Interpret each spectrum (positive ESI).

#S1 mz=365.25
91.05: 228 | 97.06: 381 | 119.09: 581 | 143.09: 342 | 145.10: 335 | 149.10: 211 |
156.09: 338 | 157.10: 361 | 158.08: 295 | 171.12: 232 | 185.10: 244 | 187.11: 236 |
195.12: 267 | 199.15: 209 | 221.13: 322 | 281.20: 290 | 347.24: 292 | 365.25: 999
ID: Tentative composition C25H33O2+. tR 225 s.

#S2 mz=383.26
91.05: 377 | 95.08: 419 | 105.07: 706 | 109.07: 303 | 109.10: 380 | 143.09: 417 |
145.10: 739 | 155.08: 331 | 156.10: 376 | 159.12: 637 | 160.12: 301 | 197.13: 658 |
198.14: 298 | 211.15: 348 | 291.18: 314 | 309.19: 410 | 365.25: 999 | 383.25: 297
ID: Tentative composition C25H35O3+. tR 227 s.

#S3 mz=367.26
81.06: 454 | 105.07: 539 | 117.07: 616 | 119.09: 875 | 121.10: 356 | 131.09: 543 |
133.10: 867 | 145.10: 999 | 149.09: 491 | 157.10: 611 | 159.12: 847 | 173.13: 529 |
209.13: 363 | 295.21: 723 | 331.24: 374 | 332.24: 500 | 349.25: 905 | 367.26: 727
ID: Tentative composition C25H35O2+. tR 231 s.

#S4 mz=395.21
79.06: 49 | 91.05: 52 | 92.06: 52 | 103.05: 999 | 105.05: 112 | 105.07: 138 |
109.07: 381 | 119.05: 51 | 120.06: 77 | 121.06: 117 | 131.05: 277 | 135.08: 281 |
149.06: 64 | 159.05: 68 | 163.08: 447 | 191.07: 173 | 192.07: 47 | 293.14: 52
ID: Tentative composition C21H31O7+. tR 237 s.
Possible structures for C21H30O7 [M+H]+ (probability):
COC(=O)C1=COC(OC(=O)C(C)(C)C)C2C(COC(=O)C(C)(C)C)=CCC12 0.22
other 0.78

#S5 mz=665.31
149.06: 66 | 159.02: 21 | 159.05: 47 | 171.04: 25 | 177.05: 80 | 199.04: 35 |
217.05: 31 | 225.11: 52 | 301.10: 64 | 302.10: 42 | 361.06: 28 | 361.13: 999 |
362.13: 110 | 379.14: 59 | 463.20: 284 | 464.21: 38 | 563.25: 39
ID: Likely Jatamanvaltrate b, CC(=O)OC1CC2(O)C(COC(=O)C(OC(=O)CC(C)C)C(C)C)=COC(OC(=O)CC(C)C)C2C1(O)COC(=O)CC(C)C (C32H50O13, [M+Na]+). tR 255 s.
Possible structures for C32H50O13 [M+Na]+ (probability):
Jatamanvaltrate b, CC(=O)OC1CC2(O)C(COC(=O)C(OC(=O)CC(C)C)C(C)C)=COC(OC(=O)CC(C)C)C2C1(O)COC(=O)CC(C)C 0.83
other 0.17

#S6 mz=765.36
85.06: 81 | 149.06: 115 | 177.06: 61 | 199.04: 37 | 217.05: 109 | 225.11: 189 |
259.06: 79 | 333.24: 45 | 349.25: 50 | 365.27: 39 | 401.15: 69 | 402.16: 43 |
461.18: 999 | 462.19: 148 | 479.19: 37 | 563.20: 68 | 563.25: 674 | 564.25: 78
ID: Tentatively valeriotetrate A, CC(=O)OC1CC2(O)C(COC(=O)C(OC(=O)CC(C)C)C(C)C)=COC(OC(=O)CC(C)C)C2C1(O)COC(=O)C(OC(=O)CC(C)C)C(C)C (C37H58O15, [M+Na]+). tR 275 s.
Possible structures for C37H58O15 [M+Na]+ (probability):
valeriotetrate A, CC(=O)OC1CC2(O)C(COC(=O)C(OC(=O)CC(C)C)C(C)C)=COC(OC(=O)CC(C)C)C2C1(O)COC(=O)C(OC(=O)CC(C)C)C(C)C 0.58
CC(=O)OC1OC=C(COC(=O)C(OC(=O)CC(C)C)C(C)C)C2(O)CC(OC(=O)CC(C)C)C(O)(COC(=O)C(OC(=O)CC(C)C)C(C)C)C12 0.09
other 0.33

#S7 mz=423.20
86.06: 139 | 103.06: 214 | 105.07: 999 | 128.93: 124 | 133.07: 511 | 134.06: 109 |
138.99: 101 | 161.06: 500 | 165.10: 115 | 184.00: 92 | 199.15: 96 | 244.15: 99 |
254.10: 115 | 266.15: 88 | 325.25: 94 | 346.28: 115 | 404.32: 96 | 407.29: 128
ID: Tentative composition C22H31O8+. tR 276 s.

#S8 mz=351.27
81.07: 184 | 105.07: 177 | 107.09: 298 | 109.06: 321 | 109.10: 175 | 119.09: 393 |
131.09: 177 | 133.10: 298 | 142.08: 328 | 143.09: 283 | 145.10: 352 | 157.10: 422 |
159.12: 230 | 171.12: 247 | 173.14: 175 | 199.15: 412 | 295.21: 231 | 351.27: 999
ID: Likely 21,21-O-dihydroophiobolin G, CC(C)=CC=CC(C)C1CCC2(C)CC3C(C)=CC(=O)C3C(CO)=CCC12 (C25H36O2, [M+H-H2O]+). tR 278 s.
Possible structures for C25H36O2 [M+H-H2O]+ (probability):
21,21-O-dihydroophiobolin G, CC(C)=CC=CC(C)C1CCC2(C)CC3C(C)=CC(=O)C3C(CO)=CCC12 0.75
other 0.25

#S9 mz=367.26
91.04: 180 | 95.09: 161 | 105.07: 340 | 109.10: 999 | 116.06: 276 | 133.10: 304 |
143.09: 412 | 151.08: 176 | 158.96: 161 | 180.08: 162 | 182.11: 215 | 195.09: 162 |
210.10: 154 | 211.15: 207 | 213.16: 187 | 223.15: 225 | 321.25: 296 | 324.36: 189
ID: Tentative composition C25H35O2+. tR 283 s.

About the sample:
Instrument: Maxis II HD Bruker q-TOF
Run type: standard
Title: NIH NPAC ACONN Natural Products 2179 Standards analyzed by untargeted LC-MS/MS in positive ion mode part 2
Tags: Standards, Natural Products, NIH, Spectral libraries, Pure compounds
